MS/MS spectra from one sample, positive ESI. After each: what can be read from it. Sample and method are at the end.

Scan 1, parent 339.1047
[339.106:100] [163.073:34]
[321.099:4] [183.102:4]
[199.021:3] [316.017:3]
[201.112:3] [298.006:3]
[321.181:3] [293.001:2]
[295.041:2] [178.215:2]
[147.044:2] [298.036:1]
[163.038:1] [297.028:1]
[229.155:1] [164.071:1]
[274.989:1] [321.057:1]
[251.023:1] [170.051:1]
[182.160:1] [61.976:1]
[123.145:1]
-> Likely formula C14H20O8 ([M+Na]+, ion C14H20NaO8+). A better scan would help confirm this. CE 10.
Peak formulas, by exact mass: 147.044 C9H7O2+; 163.073 C8H12NaO2+; 183.102 C10H15O3+; 199.021 C6H8NaO6+; 201.112 C10H17O4+; 339.106 C14H20NaO8+ (precursor)

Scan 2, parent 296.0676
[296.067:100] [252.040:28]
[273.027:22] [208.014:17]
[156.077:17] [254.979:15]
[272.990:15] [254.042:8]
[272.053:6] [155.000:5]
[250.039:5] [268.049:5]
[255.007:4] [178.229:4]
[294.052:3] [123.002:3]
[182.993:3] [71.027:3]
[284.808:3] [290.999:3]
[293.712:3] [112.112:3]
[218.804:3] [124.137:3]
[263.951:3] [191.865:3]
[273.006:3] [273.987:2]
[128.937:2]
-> Low-mass fragments fit 156.077 C6H10N3O2+. No confident formula. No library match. CE 20.

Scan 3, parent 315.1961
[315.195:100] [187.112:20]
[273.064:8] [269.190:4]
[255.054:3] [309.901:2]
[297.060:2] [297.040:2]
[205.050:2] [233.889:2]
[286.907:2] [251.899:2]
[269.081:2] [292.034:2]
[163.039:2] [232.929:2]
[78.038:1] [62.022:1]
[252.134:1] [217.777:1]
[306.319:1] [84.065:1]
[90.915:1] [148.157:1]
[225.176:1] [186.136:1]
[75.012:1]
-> Likely formula C20H26O3 ([M+H]+, ion C20H27O3+). CE 15.

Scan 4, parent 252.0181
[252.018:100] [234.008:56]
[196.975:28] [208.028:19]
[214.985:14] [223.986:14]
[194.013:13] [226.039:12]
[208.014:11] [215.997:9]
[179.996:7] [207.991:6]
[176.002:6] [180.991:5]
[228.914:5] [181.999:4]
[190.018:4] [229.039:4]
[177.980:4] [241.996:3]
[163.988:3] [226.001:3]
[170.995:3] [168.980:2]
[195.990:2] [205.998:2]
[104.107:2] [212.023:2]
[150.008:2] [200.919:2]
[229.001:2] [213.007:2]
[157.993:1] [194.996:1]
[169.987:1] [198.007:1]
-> Losses from the precursor: H2O to 234.008, 2 H2O to 215.997, CO2 to 208.028. No confident formula. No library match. CE 20.

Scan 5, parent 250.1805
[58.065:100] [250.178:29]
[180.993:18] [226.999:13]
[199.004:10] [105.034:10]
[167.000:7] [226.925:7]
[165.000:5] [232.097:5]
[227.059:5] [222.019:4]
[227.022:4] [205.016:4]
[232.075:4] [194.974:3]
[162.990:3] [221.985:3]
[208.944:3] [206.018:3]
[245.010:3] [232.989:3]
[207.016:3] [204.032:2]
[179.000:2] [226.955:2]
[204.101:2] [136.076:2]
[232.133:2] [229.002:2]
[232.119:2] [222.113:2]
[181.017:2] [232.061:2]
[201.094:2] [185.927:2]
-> Likely formula C15H23NO2 ([M+H]+, ion C15H24NO2+). CE 20.
Peak formulas, by exact mass: 58.065 C3H8N+; 105.034 C7H5O+; 250.178 C15H24NO2+ (precursor)

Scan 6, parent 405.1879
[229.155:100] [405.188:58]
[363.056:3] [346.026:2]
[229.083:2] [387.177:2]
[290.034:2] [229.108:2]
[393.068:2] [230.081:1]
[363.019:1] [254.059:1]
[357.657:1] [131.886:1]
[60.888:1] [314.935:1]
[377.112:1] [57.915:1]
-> Losses from the precursor: C6H8O6 to 229.155. Candidate ion formulas, none certain: C17H29N2O9+, score 0.27; C18H33N2O4S2+, score 0.12. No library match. CE 10.

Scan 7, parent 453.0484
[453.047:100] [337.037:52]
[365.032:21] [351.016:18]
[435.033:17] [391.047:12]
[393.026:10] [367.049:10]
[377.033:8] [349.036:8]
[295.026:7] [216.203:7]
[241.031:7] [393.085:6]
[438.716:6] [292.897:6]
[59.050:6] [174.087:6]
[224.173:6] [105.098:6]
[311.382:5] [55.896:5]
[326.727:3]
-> Losses from the precursor: C3H2O3 to 367.049. Low-mass fragments fit 174.087 C6H12N3O3+. No confident formula. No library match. CE 10.

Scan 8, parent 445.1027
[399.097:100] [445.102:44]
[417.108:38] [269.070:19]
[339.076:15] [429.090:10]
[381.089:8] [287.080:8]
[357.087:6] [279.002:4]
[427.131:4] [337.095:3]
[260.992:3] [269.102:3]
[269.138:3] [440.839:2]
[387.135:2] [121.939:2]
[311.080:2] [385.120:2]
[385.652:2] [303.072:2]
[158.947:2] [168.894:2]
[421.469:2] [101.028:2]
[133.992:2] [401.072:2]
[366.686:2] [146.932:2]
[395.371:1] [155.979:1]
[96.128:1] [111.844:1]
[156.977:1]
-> Losses from the precursor: CO to 417.108, CH2O2 to 399.097, C6H8O6 to 269.070. Candidate ion formulas, none certain: C16H21N4O9S+, score 0.56. The first would be C16H20N4O9S as [M+H]+. Under C16H21N4O9S+: peaks explained: 417.108 C15H21N4O8S+, 399.097 C15H19N4O7S+, 357.087 C13H17N4O6S+. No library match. CE 10.

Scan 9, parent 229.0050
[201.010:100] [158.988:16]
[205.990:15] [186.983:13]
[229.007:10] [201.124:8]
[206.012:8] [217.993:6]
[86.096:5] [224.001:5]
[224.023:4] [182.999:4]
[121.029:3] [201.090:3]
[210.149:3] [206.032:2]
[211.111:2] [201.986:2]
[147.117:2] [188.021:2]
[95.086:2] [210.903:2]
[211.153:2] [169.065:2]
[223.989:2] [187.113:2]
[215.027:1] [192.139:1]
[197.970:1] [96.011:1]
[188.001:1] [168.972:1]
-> Losses from the precursor: CO to 201.010. No confident formula. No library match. CE 15.

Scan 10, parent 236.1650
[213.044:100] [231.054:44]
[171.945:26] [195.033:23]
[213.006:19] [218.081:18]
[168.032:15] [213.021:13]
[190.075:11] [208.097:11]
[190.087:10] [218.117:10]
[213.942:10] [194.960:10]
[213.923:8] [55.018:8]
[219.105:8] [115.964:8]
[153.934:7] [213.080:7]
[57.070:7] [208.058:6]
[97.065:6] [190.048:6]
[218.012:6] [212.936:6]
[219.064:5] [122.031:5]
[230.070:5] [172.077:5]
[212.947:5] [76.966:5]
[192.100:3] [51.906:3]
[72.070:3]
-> Low-mass fragments fit 97.065 C6H9O+, 57.070 C4H9+, 55.018 C3H3O+. No confident formula. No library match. CE 15.

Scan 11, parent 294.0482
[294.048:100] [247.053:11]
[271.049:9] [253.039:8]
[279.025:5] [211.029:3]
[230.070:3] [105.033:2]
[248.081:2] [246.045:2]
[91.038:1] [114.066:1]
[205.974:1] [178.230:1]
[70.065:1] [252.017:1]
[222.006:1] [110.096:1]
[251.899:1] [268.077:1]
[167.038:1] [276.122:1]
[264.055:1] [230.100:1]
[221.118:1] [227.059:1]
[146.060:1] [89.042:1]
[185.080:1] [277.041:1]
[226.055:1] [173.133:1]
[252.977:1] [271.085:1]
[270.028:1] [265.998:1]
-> Losses from the precursor: CH4S to 246.045. Low-mass fragments fit 114.066 C4H8N3O+, 105.033 C7H5O+, 70.065 C4H8N+. No confident formula. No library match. CE 20.

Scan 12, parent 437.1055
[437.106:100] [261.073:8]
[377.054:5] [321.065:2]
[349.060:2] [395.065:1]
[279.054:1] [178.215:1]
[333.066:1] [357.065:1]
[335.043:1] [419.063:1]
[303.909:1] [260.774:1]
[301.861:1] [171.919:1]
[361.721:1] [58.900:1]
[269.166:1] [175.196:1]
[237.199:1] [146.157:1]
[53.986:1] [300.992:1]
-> The ion is C18H22NaO11+. A better scan would help confirm this. CE 10.

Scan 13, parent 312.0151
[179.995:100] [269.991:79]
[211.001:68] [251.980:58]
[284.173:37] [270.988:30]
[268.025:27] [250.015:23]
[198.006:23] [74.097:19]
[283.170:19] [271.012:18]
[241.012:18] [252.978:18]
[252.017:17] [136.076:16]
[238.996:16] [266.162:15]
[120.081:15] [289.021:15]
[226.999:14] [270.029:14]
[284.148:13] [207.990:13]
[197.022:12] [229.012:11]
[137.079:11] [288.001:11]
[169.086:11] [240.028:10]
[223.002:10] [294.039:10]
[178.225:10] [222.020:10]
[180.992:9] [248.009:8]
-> Losses from the precursor: CO2 to 268.025. Low-mass fragments fit 74.097 C4H12N+. No confident formula. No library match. CE 20.

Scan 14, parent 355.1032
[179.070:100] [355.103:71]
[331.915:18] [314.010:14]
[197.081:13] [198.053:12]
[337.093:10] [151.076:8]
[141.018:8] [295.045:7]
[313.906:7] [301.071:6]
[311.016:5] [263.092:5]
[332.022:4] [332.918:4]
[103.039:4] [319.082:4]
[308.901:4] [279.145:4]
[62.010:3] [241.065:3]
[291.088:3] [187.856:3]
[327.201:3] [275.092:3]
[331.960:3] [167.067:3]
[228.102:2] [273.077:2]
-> Likely formula C16H18O9 ([M+H]+, ion C16H19O9+). CE 10.
Peak formulas, by exact mass: 103.039 C4H7O3+; 141.018 C6H5O4+; 151.076 C9H11O2+; 179.070 C10H11O3+; 197.081 C10H13O4+; 198.053 C9H10O5+•; 263.092 C14H15O5+ loss of C2H4O4; 295.045 C13H11O8+ loss of C3H8O; 301.071 C16H13O6+ loss of 3 H2O; 337.093 C16H17O8+ loss of H2O; 355.103 C16H19O9+ (precursor)

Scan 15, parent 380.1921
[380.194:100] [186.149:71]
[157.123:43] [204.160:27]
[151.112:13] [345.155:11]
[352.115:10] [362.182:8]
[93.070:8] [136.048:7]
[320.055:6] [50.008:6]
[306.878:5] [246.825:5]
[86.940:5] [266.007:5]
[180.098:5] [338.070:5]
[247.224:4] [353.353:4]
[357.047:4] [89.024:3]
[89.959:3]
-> Best ion formula, uncertain: C16H30NO9+. CE 10.
Peak formulas, by exact mass: 89.024 C3H5O3+; 93.070 C7H9+; 151.112 C10H15O+; 157.123 C9H17O2+; 186.149 C10H20NO2+; 204.160 C10H22NO3+; 345.155 C16H25O8+ loss of H2O + NH3; 362.182 C16H28NO8+ loss of H2O; 380.194 C16H30NO9+ (precursor)

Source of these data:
Organism listed for the study: Homo sapiens
Dataset: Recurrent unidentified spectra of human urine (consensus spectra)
